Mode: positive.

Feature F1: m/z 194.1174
[58.066, 15.3] [C3H8N+]
[81.070, 1.1]
[107.049, 1.8]
[135.044, 54.1] [C8H7O2+ (loss of C3H9N)]
[194.118, 100.0] [precursor]
Annotation: [M]+ of C11H16NO2; best candidate, uncertain: (4-carboxyphenyl)methyl-trimethylazanium, C[N+](C)(C)Cc1ccc(C(=O)O)cc1. Retention 3.7 min.
Chance of each structure for C11H16NO2 [M]+: (4-carboxyphenyl)methyl-trimethylazanium, C[N+](C)(C)Cc1ccc(C(=O)O)cc1: 0.58 | (3-carboxyphenyl)methyl-trimethylazanium, C[N+](C)(C)Cc1cccc(C(=O)O)c1: 0.06 | none of these: 0.36

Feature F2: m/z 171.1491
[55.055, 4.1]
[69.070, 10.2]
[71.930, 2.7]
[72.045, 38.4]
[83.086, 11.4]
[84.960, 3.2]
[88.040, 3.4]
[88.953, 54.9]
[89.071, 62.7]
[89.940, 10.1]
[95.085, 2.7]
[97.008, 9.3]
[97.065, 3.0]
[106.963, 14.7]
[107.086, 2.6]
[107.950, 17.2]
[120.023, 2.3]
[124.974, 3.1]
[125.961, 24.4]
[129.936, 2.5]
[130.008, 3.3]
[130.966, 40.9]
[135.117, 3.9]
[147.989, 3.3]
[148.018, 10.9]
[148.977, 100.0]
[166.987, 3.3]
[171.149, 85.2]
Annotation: Best ion formula, uncertain: C9H19N2O+. Some main peaks are unassigned, so the spectrum may be mixed. Retention 3.7 min.

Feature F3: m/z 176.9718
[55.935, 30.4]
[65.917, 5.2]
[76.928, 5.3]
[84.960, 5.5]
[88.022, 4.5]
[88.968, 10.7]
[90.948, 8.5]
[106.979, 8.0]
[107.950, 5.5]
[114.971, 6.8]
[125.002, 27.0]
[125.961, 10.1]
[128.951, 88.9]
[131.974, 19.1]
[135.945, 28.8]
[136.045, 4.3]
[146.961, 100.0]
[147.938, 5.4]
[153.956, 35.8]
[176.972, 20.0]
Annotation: Likely inorganic or metal-containing ion. Retention 3.7 min.

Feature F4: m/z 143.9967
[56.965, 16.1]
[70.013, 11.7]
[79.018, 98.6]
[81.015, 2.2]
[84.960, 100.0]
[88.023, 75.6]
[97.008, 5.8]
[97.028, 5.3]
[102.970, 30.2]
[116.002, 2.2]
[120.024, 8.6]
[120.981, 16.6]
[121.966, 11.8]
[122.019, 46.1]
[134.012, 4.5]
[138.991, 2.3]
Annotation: Low-mass fragments fit 97.028 C5H5O2+, 79.018 C5H3O+. Retention 3.8 min.

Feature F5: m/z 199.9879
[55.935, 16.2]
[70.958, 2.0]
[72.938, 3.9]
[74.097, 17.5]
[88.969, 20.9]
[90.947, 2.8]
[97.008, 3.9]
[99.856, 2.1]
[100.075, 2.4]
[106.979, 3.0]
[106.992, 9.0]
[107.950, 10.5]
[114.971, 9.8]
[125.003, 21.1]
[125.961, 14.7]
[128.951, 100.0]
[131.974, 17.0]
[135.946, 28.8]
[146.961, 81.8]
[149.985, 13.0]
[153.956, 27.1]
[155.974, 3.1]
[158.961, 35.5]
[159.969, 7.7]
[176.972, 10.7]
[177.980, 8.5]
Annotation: Likely inorganic or metal-containing ion. Retention 3.8 min.

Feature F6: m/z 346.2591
[60.045, 100.0] [C2H6NO+]
[80.948, 2.6]
[81.015, 2.8]
[85.940, 2.4]
[103.989, 2.5]
[122.006, 2.5]
[139.112, 3.6]
[142.123, 3.1]
[155.106, 3.0]
[160.133, 10.4] [C8H18NO2+]
[173.118, 8.8] [C9H17O3+]
[211.133, 3.3]
[232.155, 3.2]
[245.048, 2.6]
[311.220, 3.3]
[346.260, 21.3] [precursor]
Annotation: Best ion formula, uncertain: C18H36NO5+. A better scan would help confirm this. Retention 3.8 min.

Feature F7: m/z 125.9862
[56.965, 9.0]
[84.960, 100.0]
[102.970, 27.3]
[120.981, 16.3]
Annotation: Reads as calcium adduct ion (CaC3H4NO2+). Retention 3.8 min.

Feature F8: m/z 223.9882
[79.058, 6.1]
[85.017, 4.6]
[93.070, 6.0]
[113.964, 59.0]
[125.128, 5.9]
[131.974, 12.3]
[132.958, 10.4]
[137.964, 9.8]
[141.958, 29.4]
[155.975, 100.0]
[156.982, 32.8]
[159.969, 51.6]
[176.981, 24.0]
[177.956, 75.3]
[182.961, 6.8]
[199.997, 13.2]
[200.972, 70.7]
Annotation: Likely inorganic or metal-containing ion. Retention 3.8 min.

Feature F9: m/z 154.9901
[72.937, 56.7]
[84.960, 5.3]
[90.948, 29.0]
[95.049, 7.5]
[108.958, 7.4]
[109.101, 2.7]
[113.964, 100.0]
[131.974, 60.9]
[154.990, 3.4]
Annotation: Likely inorganic or metal-containing ion. Retention 3.9 min.

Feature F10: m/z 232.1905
[57.070, 5.8] [C4H9+ from *CCCC]
[66.074, 5.1]
[70.065, 8.9] [C4H8N+]
[88.076, 59.5] [C4H10NO+]
[95.085, 5.9] [C7H11+]
[106.086, 100.0] [C4H12NO2+ from *N(CCO)CCO]
[171.138, 36.8] [C10H19O2+ (loss of C2H7NO)]
[208.956, 7.6]
Annotation: Likely N,N-bis(2-hydroxyethyl)octanamide, CCCCCCCC(=O)N(CCO)CCO (C12H25NO3, [M+H]+). Class: Fatty Acyls. Retention 3.9 min.
Chance of each structure for C12H25NO3 [M+H]+: N,N-bis(2-hydroxyethyl)octanamide, CCCCCCCC(=O)N(CCO)CCO: 0.77 | none of these: 0.23

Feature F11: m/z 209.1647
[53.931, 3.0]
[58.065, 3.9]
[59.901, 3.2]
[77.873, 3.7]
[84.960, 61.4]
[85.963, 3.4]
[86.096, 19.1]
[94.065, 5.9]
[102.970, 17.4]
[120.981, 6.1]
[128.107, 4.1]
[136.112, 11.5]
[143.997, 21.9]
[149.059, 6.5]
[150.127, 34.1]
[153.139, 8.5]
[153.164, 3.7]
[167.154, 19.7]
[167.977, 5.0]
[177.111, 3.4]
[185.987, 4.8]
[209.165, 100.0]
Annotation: Best ion formula, uncertain: C12H21N2O+. The call may need more than this one scan. Retention 3.9 min.

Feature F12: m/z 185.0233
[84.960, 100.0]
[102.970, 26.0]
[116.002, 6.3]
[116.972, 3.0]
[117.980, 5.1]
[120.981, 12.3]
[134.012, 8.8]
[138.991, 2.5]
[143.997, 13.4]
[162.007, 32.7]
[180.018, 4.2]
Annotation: Reads as calcium adduct ion (CaC5H9N2O3+). Retention 3.9 min.

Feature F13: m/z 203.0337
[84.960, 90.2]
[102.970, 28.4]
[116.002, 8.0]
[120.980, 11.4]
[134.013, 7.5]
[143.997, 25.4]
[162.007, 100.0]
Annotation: Reads as calcium adduct ion (CaC5H11N2O4+). Retention 4.0 min.

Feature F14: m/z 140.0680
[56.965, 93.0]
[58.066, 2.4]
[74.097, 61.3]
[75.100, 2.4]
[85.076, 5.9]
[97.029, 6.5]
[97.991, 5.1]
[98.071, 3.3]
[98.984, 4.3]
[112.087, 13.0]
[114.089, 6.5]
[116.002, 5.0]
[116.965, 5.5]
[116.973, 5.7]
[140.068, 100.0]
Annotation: No annotation. Retention 4.0 min.

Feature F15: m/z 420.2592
[87.044, 4.8] [C4H7O2+]
[89.060, 76.2] [C4H9O2+ from *CCOCCO]
[93.070, 7.1] [C7H9+]
[121.065, 100.0] [C8H9O+ from *CCOc1ccccc1]
[122.068, 3.1]
[133.086, 45.9] [C6H13O3+ from *CCOCCOCCO]
[147.080, 6.6] [C10H11O+]
[149.024, 3.5]
[165.091, 46.7] [C10H13O2+ from *CCOCCOc1ccccc1]
[177.112, 13.5] [C8H17O4+ from *CCOCCOCCOCCO]
[209.118, 16.8] [C12H17O3+ from *CCOCCOCCOc1ccccc1]
[392.391, 3.3]
[403.233, 13.3] [C20H35O8+ (loss of NH3)]
Annotation: Likely OCCOCCOCCOCCOCCOCCOCCOc1ccccc1 (C20H34O8, [M+NH4]+). Class: Phenol ethers. Retention 4.0 min.
Chance of each structure for C20H34O8 [M+NH4]+: OCCOCCOCCOCCOCCOCCOCCOc1ccccc1: 0.78 | none of these: 0.22

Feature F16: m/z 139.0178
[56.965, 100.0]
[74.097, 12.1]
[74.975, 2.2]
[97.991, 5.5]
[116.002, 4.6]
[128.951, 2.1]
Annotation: Likely inorganic or metal-containing ion. Retention 4.1 min.

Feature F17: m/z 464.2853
[73.029, 15.0] [C3H5O2+]
[87.044, 10.1] [C4H7O2+]
[89.060, 100.0] [C4H9O2+]
[121.065, 14.9] [C8H9O+]
[133.086, 57.4] [C6H13O3+]
[177.113, 8.0] [C8H17O4+]
[221.138, 9.1] [C10H21O5+]
[246.044, 7.3]
Annotation: [M+NH4]+ of C22H38O9; best candidate, uncertain: OCCOCCOCCOCCOCCOCCOCCOCCOc1ccccc1. Class: Phenol ethers. A better scan would help confirm this. Retention 4.1 min.
Chance of each structure for C22H38O9 [M+NH4]+: OCCOCCOCCOCCOCCOCCOCCOCCOc1ccccc1: 0.55 | none of these: 0.45

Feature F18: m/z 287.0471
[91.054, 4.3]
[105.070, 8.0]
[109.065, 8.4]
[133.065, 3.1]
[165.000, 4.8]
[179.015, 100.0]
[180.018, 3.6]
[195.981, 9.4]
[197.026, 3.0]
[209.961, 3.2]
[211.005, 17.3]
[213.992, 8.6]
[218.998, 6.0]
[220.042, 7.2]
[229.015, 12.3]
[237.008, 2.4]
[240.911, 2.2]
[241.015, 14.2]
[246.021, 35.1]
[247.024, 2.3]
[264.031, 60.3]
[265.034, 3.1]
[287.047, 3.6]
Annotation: Reads as iron adduct ion (FeC13H15N2O2+). Retention 4.1 min.

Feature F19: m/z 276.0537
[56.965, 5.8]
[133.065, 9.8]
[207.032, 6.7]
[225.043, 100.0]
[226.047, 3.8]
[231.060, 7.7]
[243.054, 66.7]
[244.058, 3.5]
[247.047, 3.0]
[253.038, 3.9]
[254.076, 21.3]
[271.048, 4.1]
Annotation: Likely siloxane background ion. Retention 4.1 min.

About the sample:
Species: Homo sapiens
Mass spectrometer: Q Exactive
Time: 12:00 h
Material: saliva
Extract: 80% methanol
Study: SEED - Saliva Dataset
